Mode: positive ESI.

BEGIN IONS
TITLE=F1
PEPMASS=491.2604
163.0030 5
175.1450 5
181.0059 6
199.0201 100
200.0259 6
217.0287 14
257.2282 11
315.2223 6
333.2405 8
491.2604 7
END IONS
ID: Likely formula C25H40O8 ([M+Na]+, ion C25H40NaO8+). Class: Steroids and steroid derivatives. Estimated probability 0.78. It comes off at 292 s.
Fragment ions: m/z 199.0201 C6H8NaO6+; m/z 257.2282 C19H29+; m/z 491.2604 C25H40NaO8+ (precursor)
Structure candidates for C25H40O8 [M+Na]+, most likely first: Androstanediol glucuronide, CC12CCC3C(CCC4CC(OC5OC(C(=O)O)C(O)C(O)C5O)CCC43C)C1CCC2O (0.40); 3alpha-hydroxy-5alpha-androstane 17-O-(beta-glucuronate), CC12CCC(O)CC1CCC1C2CCC2(C)C(OC3OC(C(=O)O)C(O)C(O)C3O)CCC12 (0.17); none of these (0.43)

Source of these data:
Source given for the study: animalia
MS platform: maXis
Preparation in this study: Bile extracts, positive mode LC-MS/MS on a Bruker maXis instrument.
Material: bile
Method: positive mode LC-MS/MS, maXis
Data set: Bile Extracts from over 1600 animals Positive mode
